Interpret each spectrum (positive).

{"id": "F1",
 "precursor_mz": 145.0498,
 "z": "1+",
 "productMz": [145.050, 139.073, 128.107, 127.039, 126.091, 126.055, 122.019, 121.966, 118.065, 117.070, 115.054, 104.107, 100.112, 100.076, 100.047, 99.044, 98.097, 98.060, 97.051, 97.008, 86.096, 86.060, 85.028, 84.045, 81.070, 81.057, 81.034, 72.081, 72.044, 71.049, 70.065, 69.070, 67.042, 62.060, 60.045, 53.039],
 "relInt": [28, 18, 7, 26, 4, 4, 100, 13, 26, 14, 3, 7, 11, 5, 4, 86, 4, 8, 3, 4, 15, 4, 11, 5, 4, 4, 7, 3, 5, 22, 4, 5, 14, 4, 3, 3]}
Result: Precursor loses H2O to 127.039, CH2O2 to 99.044, C2H4O2 to 85.028, C2H2O3 to 71.049. Small ions: 127.039 C6H7O3+, 99.044 C5H7O2+, 85.028 C4H5O2+, 84.045 C4H6NO+, 81.034 C5H5O+, 71.049 C4H7O+. RT 0.6 min.

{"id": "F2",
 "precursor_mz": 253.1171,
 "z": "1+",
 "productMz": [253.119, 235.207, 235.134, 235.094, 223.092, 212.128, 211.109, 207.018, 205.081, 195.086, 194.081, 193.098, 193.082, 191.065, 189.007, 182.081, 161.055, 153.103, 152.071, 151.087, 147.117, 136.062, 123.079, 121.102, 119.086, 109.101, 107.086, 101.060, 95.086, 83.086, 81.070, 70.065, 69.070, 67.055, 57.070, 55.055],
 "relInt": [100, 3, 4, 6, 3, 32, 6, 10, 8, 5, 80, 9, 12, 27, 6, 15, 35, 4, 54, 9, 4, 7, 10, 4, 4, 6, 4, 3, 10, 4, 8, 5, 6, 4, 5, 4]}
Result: Tentative composition C12H17N2O4+. A better scan would help confirm this. Estimated probability 0.56. RT 0.6 min.
Annotated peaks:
- 253.119 C12H17N2O4+ precursor
- 194.081 C10H12NO3+ (C2H5NO lost)
- 193.098 C10H13N2O2+ (C2H4O2 lost)
- 182.081 C9H12NO3+ (C3H5NO lost)
- 161.055 C5H9N2O4+ (C7H8 lost)
- 153.103 C8H13N2O+
- 152.071 C8H10NO2+
- 151.087 C8H11N2O+
- 147.117 C11H15+
- 121.102 C9H13+
- 119.086 C9H11+
- 109.101 C8H13+
- 107.086 C8H11+
- 101.060 C5H9O2+
- 95.086 C7H11+
- 83.086 C6H11+
- 81.070 C6H9+
- 70.065 C4H8N+
- 69.070 C5H9+
- 67.055 C5H7+
- 57.070 C4H9+
- 55.055 C4H7+

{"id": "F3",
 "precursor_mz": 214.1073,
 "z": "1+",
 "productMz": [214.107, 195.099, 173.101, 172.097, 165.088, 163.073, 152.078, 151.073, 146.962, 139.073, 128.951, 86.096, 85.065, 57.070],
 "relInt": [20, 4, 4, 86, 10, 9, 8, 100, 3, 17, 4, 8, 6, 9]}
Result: Ion C10H16NO4+, likely [M+H]+ of C10H15NO4; structure open. Some main peaks are unassigned, so the spectrum may be mixed. RT 0.6 min.

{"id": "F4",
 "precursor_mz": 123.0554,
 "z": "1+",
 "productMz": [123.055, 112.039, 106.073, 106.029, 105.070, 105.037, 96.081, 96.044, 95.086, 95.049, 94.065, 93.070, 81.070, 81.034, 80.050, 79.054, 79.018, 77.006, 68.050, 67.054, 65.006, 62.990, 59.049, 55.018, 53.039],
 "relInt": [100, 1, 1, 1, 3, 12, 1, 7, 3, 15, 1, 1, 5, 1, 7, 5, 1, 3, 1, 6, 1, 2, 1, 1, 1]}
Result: Ion formula C6H7N2O+; adduct and structure open. RT 0.6 min.

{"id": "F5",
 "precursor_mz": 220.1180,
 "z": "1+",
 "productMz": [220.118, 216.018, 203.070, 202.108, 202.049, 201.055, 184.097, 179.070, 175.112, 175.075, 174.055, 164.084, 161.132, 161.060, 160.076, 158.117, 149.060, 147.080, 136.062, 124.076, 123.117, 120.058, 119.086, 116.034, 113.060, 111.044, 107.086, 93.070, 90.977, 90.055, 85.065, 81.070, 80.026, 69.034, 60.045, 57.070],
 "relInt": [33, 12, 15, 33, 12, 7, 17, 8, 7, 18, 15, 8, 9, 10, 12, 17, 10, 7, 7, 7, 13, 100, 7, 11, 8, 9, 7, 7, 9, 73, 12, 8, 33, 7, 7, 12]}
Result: [M+H]+ of C9H17NO5; a weak lead is pantothenic acid, CC(C)(CO)C(O)C(=O)NCCC(=O)O or something close to it. Estimated probability 0.52. RT 0.6 min.
Candidates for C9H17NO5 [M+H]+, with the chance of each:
- pantothenic acid, CC(C)(CO)C(O)C(=O)NCCC(=O)O, p=34%
- 2-[(2,4-dihydroxy-3,3-dimethylbutanoyl)amino]propanoic acid, CC(NC(=O)C(O)C(C)(C)CO)C(=O)O, p=4%
- none of these, p=62%
Annotated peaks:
- 220.118 C9H18NO5+ precursor
- 202.108 C9H16NO4+ (H2O lost)
- 184.097 C9H14NO3+ (2 H2O lost)
- 158.117 C8H16NO2+ (CH2O3 lost)
- 149.060 C9H9O2+ (H9NO3 lost)
- 124.076 C7H10NO+ (C2H8O4 lost)
- 120.058 C8H8O+•
- 116.034 C4H6NO3+
- 113.060 C6H9O2+
- 111.044 C6H7O2+
- 107.086 C8H11+
- 93.070 C7H9+
- 90.055 C3H8NO2+
- 85.065 C5H9O+
- 81.070 C6H9+
- 80.026 C5H4O+•
- 69.034 C4H5O+
- 60.045 C2H6NO+
- 57.070 C4H9+

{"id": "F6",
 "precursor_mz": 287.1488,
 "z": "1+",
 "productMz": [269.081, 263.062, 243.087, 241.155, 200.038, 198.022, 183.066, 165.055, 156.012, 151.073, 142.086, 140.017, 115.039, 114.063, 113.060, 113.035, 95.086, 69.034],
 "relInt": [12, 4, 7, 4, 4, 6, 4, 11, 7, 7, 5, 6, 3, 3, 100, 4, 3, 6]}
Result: Tentatively C=C(C)C(=O)OCCOCCOCCOC(=O)C(=C)C (C14H22O6, [M+H]+). A better scan would help confirm this. Estimated probability 0.65. RT 0.6 min.
Candidates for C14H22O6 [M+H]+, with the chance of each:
- C=C(C)C(=O)OCCOCCOCCOC(=O)C(=C)C, p=65%
- none of these, p=35%
Annotated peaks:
- 243.087 C11H15O6+ (C3H8 lost)
- 113.060 C6H9O2+
- 69.034 C4H5O+

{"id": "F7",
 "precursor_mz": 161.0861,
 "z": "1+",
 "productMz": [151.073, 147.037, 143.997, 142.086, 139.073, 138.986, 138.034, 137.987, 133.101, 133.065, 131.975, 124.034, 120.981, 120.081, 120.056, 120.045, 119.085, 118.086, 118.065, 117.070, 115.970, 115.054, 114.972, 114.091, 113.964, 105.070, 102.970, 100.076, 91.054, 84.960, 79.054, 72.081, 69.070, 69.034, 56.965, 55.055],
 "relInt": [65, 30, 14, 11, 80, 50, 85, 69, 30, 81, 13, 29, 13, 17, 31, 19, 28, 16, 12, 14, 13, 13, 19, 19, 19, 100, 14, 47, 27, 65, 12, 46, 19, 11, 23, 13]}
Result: Small ions: 114.091 C6H12NO+, 100.076 C5H10NO+, 72.081 C4H10N+, 69.070 C5H9+, 55.055 C4H7+. RT 0.6 min.

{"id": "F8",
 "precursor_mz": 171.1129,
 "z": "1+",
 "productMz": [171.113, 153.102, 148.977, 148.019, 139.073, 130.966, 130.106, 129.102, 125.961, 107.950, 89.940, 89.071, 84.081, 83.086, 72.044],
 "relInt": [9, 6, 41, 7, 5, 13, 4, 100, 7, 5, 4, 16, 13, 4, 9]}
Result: Ion C8H15N2O2+, likely [M+H]+ of C8H14N2O2; structure open. Estimated probability 0.81. RT 0.6 min.
Annotated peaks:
- 171.113 C8H15N2O2+ precursor
- 153.102 C8H13N2O+ (H2O lost)
- 129.102 C6H13N2O+ (C2H2O lost)
- 89.071 C3H9N2O+ (C5H6O lost)
- 84.081 C5H10N+ (C3H5NO2 lost)
- 72.044 C3H6NO+ (C5H9NO lost)

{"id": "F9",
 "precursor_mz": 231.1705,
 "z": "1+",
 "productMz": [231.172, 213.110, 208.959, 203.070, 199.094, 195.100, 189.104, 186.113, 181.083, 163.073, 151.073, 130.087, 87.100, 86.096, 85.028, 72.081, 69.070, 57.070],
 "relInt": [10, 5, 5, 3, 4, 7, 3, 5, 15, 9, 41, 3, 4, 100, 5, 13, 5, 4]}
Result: Ion C11H23N2O3+, likely [M+H]+ of C11H22N2O3; structure open. Estimated probability 0.99. RT 0.7 min.
Candidates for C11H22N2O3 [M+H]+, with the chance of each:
- H-Ile-Val-OH, CCC(C)C(N)C(=O)NC(C(=O)O)C(C)C, p=6%
- Leucylvaline, CC(C)CC(N)C(=O)NC(C(=O)O)C(C)C, p=4%
- none of these, p=90%
Annotated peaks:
- 231.172 C11H23N2O3+ precursor
- 186.113 C9H16NO3+ (C2H7N lost)
- 86.096 C5H12N+
- 85.028 C4H5O2+
- 72.081 C4H10N+
- 69.070 C5H9+

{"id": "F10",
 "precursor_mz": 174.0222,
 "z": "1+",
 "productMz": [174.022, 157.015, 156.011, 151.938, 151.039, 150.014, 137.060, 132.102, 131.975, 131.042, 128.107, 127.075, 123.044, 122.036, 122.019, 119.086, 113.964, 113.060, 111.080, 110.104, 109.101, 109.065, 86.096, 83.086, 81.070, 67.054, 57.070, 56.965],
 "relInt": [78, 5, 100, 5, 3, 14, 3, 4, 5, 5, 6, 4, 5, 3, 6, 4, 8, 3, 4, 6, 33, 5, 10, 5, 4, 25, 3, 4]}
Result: Tentative composition C6H8NO3S+. Estimated probability 0.64. RT 0.7 min.
Candidates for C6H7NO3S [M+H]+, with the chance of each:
- 2-(1-hydroxyethyl)-1,3-thiazole-4-carboxylic acid, CC(O)c1nc(C(=O)O)cs1, p=13%
- none of these, p=87%
Annotated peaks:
- 174.022 C6H8NO3S+ precursor
- 156.011 C6H6NO2S+ (H2O lost)
- 131.975 C3H2NO3S+ (C3H6 lost)
- 113.964 C3NO2S+ (C3H8O lost)
- 67.054 C5H7+

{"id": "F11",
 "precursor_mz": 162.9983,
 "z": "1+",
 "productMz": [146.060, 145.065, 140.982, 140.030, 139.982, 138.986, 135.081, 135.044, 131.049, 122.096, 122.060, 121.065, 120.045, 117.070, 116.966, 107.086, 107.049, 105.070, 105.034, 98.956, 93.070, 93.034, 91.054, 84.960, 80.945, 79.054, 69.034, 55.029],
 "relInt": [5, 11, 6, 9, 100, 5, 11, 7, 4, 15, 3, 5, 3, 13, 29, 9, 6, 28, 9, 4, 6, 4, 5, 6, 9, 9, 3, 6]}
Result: Likely inorganic or metal-containing ion. A better scan would help confirm this. Estimated probability 0.78. RT 0.7 min.

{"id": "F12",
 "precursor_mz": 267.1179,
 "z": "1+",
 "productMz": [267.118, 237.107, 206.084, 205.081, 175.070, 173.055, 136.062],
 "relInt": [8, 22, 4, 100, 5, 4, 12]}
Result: Ion C8H16N6NaO3+, likely [M+Na]+ of C8H16N6O3; structure open. Estimated probability 0.78. RT 0.7 min.
Candidates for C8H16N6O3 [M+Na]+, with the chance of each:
- COCN(COC)c1nc(N)nc(NCO)n1, p=47%
- COCNc1nc(NCO)nc(NCOC)n1, p=10%
- COCNc1nc(N)nc(N(CO)COC)n1, p=5%
- none of these, p=38%
Annotated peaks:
- 267.118 C8H16N6NaO3+ precursor
- 237.107 C7H14N6NaO2+ (CH2O lost)
- 205.081 C6H10N6NaO+ (C2H6O2 lost)
- 136.062 C5H6N5+

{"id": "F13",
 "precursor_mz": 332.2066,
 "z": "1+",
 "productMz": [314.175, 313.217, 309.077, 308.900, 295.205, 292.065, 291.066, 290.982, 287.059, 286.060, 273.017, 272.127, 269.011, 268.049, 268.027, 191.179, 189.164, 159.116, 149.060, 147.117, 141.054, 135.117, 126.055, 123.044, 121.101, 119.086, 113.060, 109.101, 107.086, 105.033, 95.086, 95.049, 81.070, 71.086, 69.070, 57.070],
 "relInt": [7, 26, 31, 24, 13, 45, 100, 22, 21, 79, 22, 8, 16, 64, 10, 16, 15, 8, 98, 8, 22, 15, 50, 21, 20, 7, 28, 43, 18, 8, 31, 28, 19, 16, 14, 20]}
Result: Tentative composition C16H30NO6+. A better scan would help confirm this. RT 0.7 min.

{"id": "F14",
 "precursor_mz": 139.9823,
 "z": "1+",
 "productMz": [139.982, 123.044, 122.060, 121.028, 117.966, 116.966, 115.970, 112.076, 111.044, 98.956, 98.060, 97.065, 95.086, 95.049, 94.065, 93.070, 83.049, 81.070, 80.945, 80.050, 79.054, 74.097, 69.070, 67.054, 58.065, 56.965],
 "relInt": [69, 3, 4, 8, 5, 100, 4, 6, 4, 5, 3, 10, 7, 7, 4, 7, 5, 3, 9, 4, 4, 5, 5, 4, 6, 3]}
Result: No confident match or formula. RT 0.7 min.

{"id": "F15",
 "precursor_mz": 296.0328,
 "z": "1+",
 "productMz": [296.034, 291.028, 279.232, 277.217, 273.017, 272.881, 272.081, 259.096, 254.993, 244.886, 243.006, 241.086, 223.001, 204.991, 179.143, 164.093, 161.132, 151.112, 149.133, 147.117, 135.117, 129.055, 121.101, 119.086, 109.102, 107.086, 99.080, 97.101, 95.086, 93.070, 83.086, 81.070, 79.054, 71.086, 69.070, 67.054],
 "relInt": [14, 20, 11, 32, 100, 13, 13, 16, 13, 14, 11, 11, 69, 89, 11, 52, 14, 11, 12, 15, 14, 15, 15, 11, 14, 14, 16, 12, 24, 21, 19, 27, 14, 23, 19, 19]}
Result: Small ions: 95.086 C7H11+, 93.070 C7H9+, 83.086 C6H11+, 81.070 C6H9+, 79.054 C6H7+, 71.086 C5H11+, 69.070 C5H9+, 67.054 C5H7+. RT 0.7 min.

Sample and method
Sample origin: Alternaria
Acquired on: Q Exactive
Preparation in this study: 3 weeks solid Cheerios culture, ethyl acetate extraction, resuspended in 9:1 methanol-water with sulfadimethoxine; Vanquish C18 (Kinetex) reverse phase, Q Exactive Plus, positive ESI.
Extract: ethyl acetate
Material: fungal culture extract
Time: 3 weeks
Method: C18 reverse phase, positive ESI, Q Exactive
Study: Chemical and Genetic Fungal Diversity
Tags: LCMS, ALTERNARIA
